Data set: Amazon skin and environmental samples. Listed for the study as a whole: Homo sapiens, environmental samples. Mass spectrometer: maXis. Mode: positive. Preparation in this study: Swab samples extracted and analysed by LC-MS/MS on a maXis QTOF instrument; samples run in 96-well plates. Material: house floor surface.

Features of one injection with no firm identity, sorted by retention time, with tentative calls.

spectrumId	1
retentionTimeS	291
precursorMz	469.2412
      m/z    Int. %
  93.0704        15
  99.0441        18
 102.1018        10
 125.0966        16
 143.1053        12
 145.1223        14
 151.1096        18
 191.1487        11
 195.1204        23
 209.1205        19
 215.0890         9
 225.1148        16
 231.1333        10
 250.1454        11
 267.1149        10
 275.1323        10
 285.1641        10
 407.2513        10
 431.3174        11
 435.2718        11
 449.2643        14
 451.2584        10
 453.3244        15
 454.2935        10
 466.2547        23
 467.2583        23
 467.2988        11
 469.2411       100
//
Best ion formula, uncertain: C22H38NaO9+. Another ion of the same compound would help confirm this.

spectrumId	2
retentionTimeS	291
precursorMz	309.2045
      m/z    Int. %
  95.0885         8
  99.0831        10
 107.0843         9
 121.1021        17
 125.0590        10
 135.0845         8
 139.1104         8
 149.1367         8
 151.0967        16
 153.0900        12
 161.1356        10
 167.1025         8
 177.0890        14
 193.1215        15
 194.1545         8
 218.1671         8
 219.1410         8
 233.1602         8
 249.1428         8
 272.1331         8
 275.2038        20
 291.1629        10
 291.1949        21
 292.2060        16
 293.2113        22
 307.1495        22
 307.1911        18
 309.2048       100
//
Precursor loses H2O to 291.1949. Best ion formula, uncertain: C18H29O4+. This scan alone may not settle the call.

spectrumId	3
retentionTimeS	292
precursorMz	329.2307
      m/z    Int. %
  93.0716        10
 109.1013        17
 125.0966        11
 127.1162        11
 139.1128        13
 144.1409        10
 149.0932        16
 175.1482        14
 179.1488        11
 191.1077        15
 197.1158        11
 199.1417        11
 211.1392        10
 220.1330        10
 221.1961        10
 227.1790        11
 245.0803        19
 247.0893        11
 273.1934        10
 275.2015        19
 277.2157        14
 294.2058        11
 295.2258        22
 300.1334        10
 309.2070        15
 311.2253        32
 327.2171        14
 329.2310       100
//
Best ion formula, uncertain: C18H33O5+. This scan alone may not settle the call.

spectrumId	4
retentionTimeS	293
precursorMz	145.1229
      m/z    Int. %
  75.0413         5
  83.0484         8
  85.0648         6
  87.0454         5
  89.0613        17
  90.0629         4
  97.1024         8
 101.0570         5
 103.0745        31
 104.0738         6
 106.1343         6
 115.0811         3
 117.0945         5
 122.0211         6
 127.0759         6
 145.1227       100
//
Precursor loses C4H8 to 89.0613. C8H17O2+; most likely C8H16O2 as [M+H]+. No structure assigned.

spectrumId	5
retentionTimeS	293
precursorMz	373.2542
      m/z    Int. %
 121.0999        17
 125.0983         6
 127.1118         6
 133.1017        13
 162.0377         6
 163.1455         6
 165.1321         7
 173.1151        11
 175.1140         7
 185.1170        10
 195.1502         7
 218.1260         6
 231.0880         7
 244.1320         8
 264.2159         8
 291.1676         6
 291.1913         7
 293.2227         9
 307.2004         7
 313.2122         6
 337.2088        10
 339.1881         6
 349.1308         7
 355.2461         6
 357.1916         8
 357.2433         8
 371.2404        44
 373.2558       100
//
Small ions: 133.1017 C10H13+.

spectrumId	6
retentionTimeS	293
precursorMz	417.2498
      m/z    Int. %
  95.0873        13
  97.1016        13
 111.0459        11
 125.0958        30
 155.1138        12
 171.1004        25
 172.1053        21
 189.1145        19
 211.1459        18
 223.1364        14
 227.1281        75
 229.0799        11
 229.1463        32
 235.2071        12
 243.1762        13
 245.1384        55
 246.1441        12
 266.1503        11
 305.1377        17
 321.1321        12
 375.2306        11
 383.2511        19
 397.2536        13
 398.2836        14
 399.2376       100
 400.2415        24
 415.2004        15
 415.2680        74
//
Precursor loses H2O to 399.2376. Best ion formula, uncertain: C21H37O8+.

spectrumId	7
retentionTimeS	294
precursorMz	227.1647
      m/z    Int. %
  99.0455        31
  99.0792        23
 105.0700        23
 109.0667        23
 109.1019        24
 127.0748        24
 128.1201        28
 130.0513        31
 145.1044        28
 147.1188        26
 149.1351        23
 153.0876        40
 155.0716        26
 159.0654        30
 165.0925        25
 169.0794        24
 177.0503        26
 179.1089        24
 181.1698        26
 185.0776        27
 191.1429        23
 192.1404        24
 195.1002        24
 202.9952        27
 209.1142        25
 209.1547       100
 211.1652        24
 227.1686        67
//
Precursor loses H2O to 209.1547, 2 H2O to 191.1429. Small ions: 109.1019 C8H13+.

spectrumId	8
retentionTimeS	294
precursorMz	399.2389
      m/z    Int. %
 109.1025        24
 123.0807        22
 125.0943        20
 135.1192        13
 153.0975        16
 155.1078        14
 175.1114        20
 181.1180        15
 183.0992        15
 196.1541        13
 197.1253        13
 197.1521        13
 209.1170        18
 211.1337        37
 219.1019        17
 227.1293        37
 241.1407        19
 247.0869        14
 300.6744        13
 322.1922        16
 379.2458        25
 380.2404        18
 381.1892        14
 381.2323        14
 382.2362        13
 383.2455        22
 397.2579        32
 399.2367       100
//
Main product ions: 227.1293 C12H19O4+, 211.1337 C12H19O3+, 123.0807 C8H11O+. Best ion formula, uncertain: C21H35O7+.

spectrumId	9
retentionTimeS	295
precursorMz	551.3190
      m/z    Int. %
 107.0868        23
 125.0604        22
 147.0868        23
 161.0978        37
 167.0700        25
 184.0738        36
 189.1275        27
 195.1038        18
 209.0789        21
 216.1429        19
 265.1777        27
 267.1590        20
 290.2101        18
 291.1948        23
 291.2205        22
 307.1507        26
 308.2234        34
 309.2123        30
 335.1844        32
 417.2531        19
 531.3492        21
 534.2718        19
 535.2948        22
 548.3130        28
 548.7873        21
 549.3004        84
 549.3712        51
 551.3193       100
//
Small ions: 125.0604 C7H9O2+.

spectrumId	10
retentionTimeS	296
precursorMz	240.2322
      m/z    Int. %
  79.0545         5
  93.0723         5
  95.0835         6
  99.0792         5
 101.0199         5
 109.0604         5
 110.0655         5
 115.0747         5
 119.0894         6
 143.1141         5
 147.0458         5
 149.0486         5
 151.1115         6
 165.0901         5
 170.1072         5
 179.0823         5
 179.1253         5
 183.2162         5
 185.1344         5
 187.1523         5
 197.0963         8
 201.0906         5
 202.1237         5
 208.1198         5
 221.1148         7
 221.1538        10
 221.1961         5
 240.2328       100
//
Best ion formula, uncertain: C15H30NO+. This scan alone may not settle the call.

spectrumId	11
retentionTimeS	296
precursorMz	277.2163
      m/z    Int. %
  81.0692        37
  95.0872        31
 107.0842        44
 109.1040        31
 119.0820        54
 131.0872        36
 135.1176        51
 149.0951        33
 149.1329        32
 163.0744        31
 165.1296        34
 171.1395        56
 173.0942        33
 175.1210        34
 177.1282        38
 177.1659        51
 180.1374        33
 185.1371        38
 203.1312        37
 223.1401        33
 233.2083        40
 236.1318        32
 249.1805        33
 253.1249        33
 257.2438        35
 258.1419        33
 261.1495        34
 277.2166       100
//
Ion formula C18H29O2+; adduct and structure open. Much of the strong signal is not assigned to this ion.

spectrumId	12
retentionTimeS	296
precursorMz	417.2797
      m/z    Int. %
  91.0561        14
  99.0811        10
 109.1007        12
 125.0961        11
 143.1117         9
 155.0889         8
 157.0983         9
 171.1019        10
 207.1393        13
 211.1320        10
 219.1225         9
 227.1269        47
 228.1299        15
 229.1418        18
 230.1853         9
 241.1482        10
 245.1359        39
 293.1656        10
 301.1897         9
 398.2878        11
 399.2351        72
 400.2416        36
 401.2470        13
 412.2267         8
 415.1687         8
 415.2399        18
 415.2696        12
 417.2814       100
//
Small ions: 109.1007 C8H13+, 99.0811 C6H11O+.

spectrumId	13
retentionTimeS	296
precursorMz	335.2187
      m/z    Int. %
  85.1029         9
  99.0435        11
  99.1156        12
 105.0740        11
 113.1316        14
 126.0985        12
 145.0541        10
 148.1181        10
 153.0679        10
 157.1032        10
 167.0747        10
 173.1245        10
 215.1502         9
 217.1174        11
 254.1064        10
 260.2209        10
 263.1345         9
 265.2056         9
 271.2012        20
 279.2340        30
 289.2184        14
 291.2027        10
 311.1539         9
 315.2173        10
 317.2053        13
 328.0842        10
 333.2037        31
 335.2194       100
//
Precursor loses CH2O2 + H2O to 271.2012. Best ion formula, uncertain: C18H32NaO4+. This scan alone may not settle the call.

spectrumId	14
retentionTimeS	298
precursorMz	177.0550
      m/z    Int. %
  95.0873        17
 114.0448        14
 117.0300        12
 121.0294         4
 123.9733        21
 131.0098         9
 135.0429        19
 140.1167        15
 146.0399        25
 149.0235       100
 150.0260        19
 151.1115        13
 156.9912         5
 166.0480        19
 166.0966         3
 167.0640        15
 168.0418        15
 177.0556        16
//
Precursor loses C2H4 to 149.0235. Best ion formula, uncertain: C10H9O3+.

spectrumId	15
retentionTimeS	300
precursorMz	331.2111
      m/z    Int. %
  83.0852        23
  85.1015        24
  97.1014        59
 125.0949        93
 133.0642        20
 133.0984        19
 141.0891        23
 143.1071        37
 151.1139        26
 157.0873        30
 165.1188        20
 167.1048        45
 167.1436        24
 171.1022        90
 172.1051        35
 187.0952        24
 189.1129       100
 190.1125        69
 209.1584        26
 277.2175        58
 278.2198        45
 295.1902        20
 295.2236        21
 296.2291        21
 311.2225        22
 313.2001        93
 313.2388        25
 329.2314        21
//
Precursor loses H2O to 313.2001, 2 H2O to 295.1902. Fragment formulas: 313.2001 C17H29O5+, 189.1129 C9H17O4+, 171.1022 C9H15O3+. Best ion formula, uncertain: C17H31O6+.
